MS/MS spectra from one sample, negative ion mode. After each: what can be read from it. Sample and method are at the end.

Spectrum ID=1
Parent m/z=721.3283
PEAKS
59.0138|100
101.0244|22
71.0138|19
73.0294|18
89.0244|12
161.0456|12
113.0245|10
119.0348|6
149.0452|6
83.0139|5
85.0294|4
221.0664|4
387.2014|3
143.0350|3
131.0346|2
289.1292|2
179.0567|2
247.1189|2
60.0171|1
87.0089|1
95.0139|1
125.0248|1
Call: Peaks explained: 101.0244 C4H5O3-, 71.0138 C3H3O2-, 59.0138 C2H3O2-. Tentative composition C33H53O17-. CE 27.5.

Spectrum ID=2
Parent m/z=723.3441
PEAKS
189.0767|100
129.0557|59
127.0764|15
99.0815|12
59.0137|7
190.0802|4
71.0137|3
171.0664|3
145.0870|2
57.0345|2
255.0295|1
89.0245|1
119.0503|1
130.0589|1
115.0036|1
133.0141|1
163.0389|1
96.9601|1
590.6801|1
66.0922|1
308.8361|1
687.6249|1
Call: Small ions: 129.0557 C6H9O3-, 127.0764 C7H11O2-, 99.0815 C6H11O-, 59.0137 C2H3O2-. CE 27.5.

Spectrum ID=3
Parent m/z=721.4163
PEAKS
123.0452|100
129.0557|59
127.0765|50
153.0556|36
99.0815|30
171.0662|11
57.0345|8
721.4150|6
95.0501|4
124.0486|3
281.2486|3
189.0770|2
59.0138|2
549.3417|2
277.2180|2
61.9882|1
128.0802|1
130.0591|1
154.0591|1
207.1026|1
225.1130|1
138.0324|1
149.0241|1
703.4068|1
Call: Small ions: 129.0557 C6H9O3-, 127.0765 C7H11O2-, 123.0452 C7H7O2-, 99.0815 C6H11O-, 57.0345 C3H5O-. CE 27.5.

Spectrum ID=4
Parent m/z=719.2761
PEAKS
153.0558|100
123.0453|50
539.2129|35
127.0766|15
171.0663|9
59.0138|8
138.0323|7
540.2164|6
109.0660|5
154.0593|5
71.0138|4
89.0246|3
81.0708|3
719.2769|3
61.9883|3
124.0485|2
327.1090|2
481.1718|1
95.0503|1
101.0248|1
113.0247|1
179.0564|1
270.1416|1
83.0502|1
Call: Precursor loses C6H12O6 to 539.2129. Fragment formulas: 171.0663 C8H11O4-, 153.0558 C8H9O3-, 127.0766 C7H11O2-, 123.0453 C7H7O2-. Tentative composition C32H47O18-. CE 27.5.

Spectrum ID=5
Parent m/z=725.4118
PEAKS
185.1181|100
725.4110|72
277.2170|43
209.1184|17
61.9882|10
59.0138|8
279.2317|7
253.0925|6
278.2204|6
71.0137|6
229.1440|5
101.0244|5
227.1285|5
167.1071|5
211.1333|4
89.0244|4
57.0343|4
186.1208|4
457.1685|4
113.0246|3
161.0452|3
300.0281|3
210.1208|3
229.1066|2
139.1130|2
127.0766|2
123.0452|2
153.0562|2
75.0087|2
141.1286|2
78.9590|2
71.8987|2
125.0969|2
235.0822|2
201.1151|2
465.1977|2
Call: Small ions: 71.0137 C3H3O2-, 59.0138 C2H3O2-. CE 27.5.

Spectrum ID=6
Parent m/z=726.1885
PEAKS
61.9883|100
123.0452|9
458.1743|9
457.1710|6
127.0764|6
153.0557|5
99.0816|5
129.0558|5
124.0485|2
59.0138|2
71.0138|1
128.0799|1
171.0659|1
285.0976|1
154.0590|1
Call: Small ions: 127.0764 C7H11O2-, 123.0452 C7H7O2-. CE 27.5.

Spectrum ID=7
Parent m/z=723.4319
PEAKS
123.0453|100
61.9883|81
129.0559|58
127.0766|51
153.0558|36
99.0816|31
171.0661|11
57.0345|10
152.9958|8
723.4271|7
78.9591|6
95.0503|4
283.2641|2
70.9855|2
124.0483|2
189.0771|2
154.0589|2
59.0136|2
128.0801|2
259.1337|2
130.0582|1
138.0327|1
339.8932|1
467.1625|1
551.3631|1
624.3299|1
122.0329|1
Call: Small ions: 153.0558 C8H9O3-, 129.0559 C6H9O3-, 127.0766 C7H11O2-, 123.0453 C7H7O2-, 99.0816 C6H11O-. CE 27.5.

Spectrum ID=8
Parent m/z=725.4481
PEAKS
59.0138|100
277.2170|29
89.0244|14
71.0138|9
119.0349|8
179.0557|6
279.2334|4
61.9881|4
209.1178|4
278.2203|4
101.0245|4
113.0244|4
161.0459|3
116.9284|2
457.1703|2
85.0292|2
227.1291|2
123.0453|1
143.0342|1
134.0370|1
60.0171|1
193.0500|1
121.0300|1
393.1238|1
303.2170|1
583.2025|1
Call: Small ions: 89.0244 C3H5O3-, 71.0138 C3H3O2-, 59.0138 C2H3O2-. CE 27.5.

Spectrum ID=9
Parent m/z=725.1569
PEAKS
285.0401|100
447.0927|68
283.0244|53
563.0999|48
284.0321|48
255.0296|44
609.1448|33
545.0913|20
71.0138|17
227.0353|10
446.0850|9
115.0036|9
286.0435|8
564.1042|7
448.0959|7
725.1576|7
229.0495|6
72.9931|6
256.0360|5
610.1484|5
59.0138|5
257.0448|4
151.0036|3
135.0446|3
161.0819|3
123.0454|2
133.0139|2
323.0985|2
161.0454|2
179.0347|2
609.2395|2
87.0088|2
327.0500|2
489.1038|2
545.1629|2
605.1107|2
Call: Assigned ions: 227.0353 C13H7O4-, 115.0036 C4H3O4-, 72.9931 C2HO3-, 71.0138 C3H3O2-. Ion C31H33O20-, likely [M-H]- of C31H34O20; structure open. CE 27.5.

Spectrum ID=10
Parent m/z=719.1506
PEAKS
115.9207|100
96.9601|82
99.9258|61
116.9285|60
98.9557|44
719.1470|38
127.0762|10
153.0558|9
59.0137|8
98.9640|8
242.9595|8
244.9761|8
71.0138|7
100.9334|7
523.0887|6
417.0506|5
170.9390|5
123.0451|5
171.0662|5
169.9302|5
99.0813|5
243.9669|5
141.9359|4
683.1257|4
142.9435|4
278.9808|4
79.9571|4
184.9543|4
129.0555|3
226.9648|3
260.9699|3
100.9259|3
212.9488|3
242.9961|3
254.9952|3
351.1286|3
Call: Small ions: 153.0558 C8H9O3-, 71.0138 C3H3O2-, 59.0137 C2H3O2-. CE 27.5.

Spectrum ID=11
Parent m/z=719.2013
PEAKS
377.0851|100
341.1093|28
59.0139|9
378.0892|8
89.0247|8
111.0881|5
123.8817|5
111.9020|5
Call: Small ions: 89.0247 C3H5O3-, 59.0139 C2H3O2-. Ranked ion formulas (unconfirmed): C25H39N2O22- (78% of fragment height). CE 27.5.

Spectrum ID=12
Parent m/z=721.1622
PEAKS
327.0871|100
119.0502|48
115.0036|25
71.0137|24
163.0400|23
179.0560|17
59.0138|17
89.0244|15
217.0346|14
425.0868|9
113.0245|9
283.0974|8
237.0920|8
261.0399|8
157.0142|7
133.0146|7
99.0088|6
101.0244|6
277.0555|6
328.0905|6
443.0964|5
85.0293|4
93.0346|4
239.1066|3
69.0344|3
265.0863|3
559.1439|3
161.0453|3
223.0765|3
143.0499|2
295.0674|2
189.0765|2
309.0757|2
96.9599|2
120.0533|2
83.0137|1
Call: Assigned ions: 119.0502 C8H7O-, 115.0036 C4H3O4-, 71.0137 C3H3O2-. Tentative composition C32H33O19-. CE 27.5.

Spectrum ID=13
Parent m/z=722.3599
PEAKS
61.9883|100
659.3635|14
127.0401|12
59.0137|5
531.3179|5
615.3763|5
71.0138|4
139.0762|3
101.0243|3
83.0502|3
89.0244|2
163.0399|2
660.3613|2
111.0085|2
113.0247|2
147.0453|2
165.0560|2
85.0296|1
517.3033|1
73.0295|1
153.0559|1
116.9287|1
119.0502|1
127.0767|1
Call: Small ions: 127.0401 C6H7O3-, 59.0137 C2H3O2-. CE 27.5.

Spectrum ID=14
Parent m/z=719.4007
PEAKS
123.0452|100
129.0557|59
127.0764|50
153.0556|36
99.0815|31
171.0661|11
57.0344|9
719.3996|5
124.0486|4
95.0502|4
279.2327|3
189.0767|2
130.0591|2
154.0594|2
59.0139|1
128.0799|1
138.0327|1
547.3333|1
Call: Main product ions: 153.0556 C8H9O3-, 129.0557 C6H9O3-, 127.0764 C7H11O2-, 123.0452 C7H7O2-. Tentative composition C39H59O12-. CE 27.5.

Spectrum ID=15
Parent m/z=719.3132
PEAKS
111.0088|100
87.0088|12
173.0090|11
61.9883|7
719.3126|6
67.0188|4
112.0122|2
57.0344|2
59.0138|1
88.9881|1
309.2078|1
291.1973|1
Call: Small ions: 111.0088 C5H3O3-, 87.0088 C3H3O3-. CE 27.5.

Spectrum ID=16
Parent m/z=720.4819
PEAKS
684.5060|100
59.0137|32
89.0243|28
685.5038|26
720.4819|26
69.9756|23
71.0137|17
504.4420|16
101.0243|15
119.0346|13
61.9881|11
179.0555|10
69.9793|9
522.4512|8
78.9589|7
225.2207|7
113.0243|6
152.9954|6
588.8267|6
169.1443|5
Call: Precursor loses HCl to 684.5060. Small ions: 113.0243 C5H5O3-, 101.0243 C4H5O3-, 89.0243 C3H5O3-, 71.0137 C3H3O2-, 59.0137 C2H3O2-. Possible markers: 89.0243 (lactate). CE 27.5.

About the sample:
Organism listed for the study: Bletilla striata
Mass spectrometer: Q Exactive
Title: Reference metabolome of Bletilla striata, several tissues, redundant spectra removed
